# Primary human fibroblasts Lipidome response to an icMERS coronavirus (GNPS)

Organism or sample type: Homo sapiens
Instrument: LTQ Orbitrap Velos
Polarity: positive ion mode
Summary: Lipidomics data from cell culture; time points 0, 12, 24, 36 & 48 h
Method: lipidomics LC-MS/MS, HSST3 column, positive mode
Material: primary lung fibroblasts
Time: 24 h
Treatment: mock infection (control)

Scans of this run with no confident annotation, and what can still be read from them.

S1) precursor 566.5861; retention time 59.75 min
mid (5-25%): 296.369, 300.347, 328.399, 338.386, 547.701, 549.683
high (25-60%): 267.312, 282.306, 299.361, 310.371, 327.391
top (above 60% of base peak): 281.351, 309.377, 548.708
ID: Tentative composition C37H76NO2+. A better scan would help confirm this.

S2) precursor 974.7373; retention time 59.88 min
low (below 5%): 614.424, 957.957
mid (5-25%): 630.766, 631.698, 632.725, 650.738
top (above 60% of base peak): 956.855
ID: Tentative composition C54H102NO13+. What was isolated is the M+2 isotope of that ion.

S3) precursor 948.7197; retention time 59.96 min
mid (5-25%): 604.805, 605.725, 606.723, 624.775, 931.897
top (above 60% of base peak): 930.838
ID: Tentative composition C52H100NO13+. What was isolated is the M+2 isotope of that ion.

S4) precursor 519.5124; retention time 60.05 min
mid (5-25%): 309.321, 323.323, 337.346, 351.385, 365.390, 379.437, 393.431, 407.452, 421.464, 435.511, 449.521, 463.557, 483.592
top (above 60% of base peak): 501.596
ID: Tentative composition C35H67O2+. A better scan would help confirm this. Some main peaks are unassigned, so the spectrum may be mixed.

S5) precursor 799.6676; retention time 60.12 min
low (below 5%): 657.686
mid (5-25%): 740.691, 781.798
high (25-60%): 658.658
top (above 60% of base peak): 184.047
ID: Tentative composition C46H92N2O6P+. A better scan would help confirm this.

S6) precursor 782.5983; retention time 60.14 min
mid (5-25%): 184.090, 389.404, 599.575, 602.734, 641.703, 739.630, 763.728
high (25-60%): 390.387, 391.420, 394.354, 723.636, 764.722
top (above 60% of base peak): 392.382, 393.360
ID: Tentative composition C45H85NO7P+. A better scan would help confirm this.

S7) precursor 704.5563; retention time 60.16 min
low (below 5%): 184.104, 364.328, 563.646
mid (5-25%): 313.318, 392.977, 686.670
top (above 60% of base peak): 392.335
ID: Tentative composition C39H79NO7P+.

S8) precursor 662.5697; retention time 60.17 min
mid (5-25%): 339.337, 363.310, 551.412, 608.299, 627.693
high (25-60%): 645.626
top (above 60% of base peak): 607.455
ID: Composition C41H76NO5+; not identified further. A better scan would help confirm this. Some main peaks are unassigned, so the spectrum may be mixed.

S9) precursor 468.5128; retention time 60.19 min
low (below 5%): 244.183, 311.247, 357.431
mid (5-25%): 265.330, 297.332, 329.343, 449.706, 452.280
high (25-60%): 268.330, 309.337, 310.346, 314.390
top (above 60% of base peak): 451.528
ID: Tentative composition C31H66NO+. A better scan would help confirm this.

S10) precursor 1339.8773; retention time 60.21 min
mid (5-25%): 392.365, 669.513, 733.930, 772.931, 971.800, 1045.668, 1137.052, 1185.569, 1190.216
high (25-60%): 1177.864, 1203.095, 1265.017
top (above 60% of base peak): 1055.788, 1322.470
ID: Tentative composition C68H127N2O23+. This ion alone may not settle the call.

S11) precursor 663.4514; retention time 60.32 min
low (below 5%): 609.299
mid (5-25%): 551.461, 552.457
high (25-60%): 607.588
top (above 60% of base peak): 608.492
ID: Composition C42H64O4P+; not identified further. A better scan would help confirm this. Some main peaks are unassigned, so the spectrum may be mixed.

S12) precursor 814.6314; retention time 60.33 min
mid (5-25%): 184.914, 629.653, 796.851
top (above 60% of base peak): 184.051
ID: A weak lead: PC 38:2, C46H88NO8P, [M+H]+. A better scan would help confirm this. (p = 0.64)

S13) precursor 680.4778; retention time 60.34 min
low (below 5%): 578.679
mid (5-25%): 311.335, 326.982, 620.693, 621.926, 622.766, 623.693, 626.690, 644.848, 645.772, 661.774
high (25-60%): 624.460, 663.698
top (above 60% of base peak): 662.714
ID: Composition C42H67NO4P+; not identified further. This ion alone may not settle the call.

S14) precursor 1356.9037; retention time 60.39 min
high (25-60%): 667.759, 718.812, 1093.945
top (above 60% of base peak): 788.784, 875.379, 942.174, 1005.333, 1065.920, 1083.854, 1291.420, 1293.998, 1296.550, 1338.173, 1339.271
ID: Tentative composition C68H130N3O23+. This ion alone may not settle the call. Some main peaks are unassigned, so the spectrum may be mixed.

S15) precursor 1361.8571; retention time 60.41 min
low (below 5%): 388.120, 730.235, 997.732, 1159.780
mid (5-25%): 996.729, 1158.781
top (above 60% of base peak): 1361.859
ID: Likely formula C68H126N2O23 ([M+Na]+, ion C68H126N2NaO23+). (p = 0.85).
Candidates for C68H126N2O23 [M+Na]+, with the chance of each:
  Gb4Cer d18:1/24:0, CCCCCCCCCCCCCC=CC(O)C(COC1OC(CO)C(OC2OC(CO)C(OC3OC(CO)C(O)C(OC4OC(CO)C(O)C(O)C4NC(C)=O)C3O)C(O)C2O)C(O)C1O)NC(=O)CCCCCCCCCCCCCCCCCCCCCCC, p=0.12
  not listed, p=0.88
Peak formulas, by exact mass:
  388.120 = C14H23NNaO10+
  1158.781 = C60H113NNaO18+
  1361.859 = C68H126N2NaO23+ (precursor)

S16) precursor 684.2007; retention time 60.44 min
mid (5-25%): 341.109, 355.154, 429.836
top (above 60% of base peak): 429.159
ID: Likely siloxane background ion. A better scan would help confirm this. (p = 0.93)

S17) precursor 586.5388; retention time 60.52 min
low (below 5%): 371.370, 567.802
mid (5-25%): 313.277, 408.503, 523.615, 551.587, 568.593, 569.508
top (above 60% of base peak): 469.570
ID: Tentative composition C35H72NO5+. Some main peaks are unassigned, so the spectrum may be mixed.

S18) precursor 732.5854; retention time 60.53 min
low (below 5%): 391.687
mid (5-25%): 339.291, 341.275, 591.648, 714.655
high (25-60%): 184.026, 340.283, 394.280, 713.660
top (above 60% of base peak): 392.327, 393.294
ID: Tentative composition C41H83NO7P+. A better scan would help confirm this.

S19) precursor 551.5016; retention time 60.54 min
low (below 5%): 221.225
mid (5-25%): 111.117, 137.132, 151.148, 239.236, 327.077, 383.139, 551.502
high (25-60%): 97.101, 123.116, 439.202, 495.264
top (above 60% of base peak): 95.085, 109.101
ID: Composition C35H67O4+; not identified further. Likely class: Glycerolipids. (p = 1.00).
Peak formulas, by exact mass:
  95.085 = C7H11+
  97.101 = C7H13+
  109.101 = C8H13+
  111.117 = C8H15+
  123.116 = C9H15+
  137.132 = C10H17+
  151.148 = C11H19+
  239.236 = C16H31O+
  551.502 = C35H67O4+ (precursor)

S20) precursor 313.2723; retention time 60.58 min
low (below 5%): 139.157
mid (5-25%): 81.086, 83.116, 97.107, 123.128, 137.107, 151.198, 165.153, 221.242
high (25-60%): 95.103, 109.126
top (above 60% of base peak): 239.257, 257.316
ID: Composition C19H37O3+; not identified further. A better scan would help confirm this. Some main peaks are unassigned, so the spectrum may be mixed.

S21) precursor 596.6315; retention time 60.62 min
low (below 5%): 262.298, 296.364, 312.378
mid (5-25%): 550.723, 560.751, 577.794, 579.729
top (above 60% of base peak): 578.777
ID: Composition C39H82NO2+; not identified further. A better scan would help confirm this.

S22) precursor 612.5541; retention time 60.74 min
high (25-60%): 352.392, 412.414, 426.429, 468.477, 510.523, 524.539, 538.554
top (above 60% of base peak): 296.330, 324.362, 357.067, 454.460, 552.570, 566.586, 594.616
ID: Composition C37H74NO5+; not identified further. (p = 0.93).
Peak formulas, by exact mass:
  296.330 = C20H42N+
  324.362 = C22H46N+
  352.392 = C24H50N+
  412.414 = C26H54NO2+
  426.429 = C27H56NO2+ (C10H18O3 lost)
  454.460 = C29H60NO2+ (C8H14O3 lost)
  468.477 = C30H62NO2+ (C7H12O3 lost)
  510.523 = C33H68NO2+ (C4H6O3 lost)
  524.539 = C34H70NO2+ (C3H4O3 lost)
  538.554 = C35H72NO2+ (C2H2O3 lost)

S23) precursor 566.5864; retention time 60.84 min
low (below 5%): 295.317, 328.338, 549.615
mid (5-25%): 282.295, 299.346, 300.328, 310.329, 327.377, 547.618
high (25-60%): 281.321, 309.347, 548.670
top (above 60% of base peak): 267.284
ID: Tentative composition C37H76NO2+. A better scan would help confirm this. Some main peaks are unassigned, so the spectrum may be mixed.

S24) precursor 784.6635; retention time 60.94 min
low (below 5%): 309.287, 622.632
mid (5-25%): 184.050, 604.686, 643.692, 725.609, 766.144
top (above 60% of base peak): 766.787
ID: Tentative composition C46H90NO8+. This ion alone may not settle the call. Some main peaks are unassigned, so the spectrum may be mixed.

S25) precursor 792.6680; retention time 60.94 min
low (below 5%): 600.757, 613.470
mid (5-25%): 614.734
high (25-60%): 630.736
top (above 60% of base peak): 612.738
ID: Composition C48H90NO7+; not identified further. A better scan would help confirm this. Some main peaks are unassigned, so the spectrum may be mixed.

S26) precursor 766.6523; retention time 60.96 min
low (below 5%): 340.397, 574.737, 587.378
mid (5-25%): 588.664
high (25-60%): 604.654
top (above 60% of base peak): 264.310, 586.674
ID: Composition C46H88NO7+; not identified further. A better scan would help confirm this. Some main peaks are unassigned, so the spectrum may be mixed.

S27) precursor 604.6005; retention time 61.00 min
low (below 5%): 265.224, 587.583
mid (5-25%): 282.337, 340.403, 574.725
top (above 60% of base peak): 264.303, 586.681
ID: Tentative composition C40H78NO2+. A better scan would help confirm this. Some main peaks are unassigned, so the spectrum may be mixed.

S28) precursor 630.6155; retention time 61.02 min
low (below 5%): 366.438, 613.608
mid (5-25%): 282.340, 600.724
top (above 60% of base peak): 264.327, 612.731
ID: Composition C42H80NO2+; not identified further. A better scan would help confirm this. Some main peaks are unassigned, so the spectrum may be mixed.

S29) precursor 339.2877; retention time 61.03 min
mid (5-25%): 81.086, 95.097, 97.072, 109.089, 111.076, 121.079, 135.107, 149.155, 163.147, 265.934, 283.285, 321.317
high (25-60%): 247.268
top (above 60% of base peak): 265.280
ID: Composition C21H39O3+; not identified further. A better scan would help confirm this. Some main peaks are unassigned, so the spectrum may be mixed.
